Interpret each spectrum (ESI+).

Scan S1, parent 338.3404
83.0860 [100](C6H11+)  97.1014 [93](C7H13+)  69.0706 [86](C5H9+)  57.0707 [71](C4H9+)  95.0859 [49](C7H11+)  135.1164 [46](C10H15+)  81.0704 [46](C6H9+)  71.0862 [45](C5H11+)  111.1169 [44](C8H15+)  109.1012 [43](C8H13+)  338.3403 [37](C22H44NO+ precursor)  121.1011 [36](C9H13+)  114.0914 [34](C6H12NO+)  100.0759 [31](C5H10NO+)
What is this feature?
C22H44NO+; most likely C22H43NO as [M+H]+. No structure assigned. Likely class: Fatty Acyls. Estimated probability 0.95. Retention 81.7 min.

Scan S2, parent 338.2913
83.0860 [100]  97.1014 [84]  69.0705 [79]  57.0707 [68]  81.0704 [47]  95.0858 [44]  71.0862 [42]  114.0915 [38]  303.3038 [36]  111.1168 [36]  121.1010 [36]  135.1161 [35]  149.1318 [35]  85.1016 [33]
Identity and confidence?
Low-mass fragments fit 135.1161 C10H15+, 121.1010 C9H13+, 114.0915 C6H12NO+, 111.1168 C8H15+, 97.1014 C7H13+, 95.0858 C7H11+, 85.1016 C6H13+, 83.0860 C6H11+, 81.0704 C6H9+, 71.0862 C5H11+, 69.0705 C5H9+, 57.0707 C4H9+. No confident formula. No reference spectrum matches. Retention 81.7 min.

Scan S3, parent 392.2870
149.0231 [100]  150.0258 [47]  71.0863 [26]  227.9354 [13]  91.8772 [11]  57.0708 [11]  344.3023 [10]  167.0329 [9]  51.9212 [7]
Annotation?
Low-mass fragments fit 71.0863 C5H11+, 57.0708 C4H9+. No confident formula. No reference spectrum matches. Retention 81.8 min.

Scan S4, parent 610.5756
87.0445 [100](C4H7O2+)  311.2932 [72](C20H39O2+)  283.2620 [58](C18H35O2+)  326.3034 [35](C20H40NO2+)  610.5718 [33](C38H76NO4+ precursor)  354.3360 [22](C22H44NO2+)  268.2982 [8](C18H38N+)  240.2673 [7](C16H34N+)  550.5554 [6](C36H72NO2+ (C2H4O2 lost))  91.8839 [5]
Identity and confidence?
Best ion formula, uncertain: C38H76NO4+. Estimated probability 0.86. Retention 83.2 min.
Ranked candidates for C38H76NO4 [M]+: bis(2-hexadecanoyloxyethyl)-dimethylazanium, CCCCCCCCCCCCCCCC(=O)OCC[N+](C)(C)CCOC(=O)CCCCCCCCCCCCCCC 0.20; CCC(CCCC(C)CCCC(C)C)CC(=O)OCC[N+](C)(C)CCOC(=O)CC(CC)CCCC(C)CCCC(C)C 0.03; other 0.77

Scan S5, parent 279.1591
149.0229 [100](C8H5O3+)  238.2155 [40]  57.0707 [11](C4H9+)  71.9703 [8]  265.8903 [7]  69.9761 [7]  195.0099 [7]  89.9926 [7]
Which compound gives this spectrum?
[M+H]+ of C16H22O4; a weak lead is Dibutyl phthalate, CCCCOC(=O)c1ccccc1C(=O)OCCCC or something close to it. Likely class: Benzene and substituted derivatives. Estimated probability 0.52. Retention 88.4 min.
Ranked candidates for C16H22O4 [M+H]+: Dibutyl phthalate, CCCCOC(=O)c1ccccc1C(=O)OCCCC 0.52; Diisobutyl phthalate, CC(C)COC(=O)c1ccccc1C(=O)OCC(C)C 0.07; Octyl hydrogen phthalate, CCCCCCCCOC(=O)c1ccccc1C(=O)O 0.06; other 0.35

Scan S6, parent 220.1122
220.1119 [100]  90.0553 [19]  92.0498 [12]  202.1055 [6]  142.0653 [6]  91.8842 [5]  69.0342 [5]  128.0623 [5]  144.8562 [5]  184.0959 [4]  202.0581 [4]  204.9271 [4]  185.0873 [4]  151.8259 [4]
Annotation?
C16H14N+; most likely C16H13N as [M+H]+. No structure assigned. Retention 88.6 min.

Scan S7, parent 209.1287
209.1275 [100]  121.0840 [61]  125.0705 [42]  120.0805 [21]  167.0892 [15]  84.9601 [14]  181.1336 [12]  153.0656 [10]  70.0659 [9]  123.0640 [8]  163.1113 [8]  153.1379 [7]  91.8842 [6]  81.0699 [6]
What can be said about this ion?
Best ion formula, uncertain: C11H17N2O2+. Retention 88.9 min.

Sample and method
Organism or sample type: Streptomyces coelicolor
Mass spectrometer: Diones UltiMate 3000
Preparation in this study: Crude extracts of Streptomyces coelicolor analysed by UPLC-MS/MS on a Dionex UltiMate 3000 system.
Title: Streptomyces data August 2019
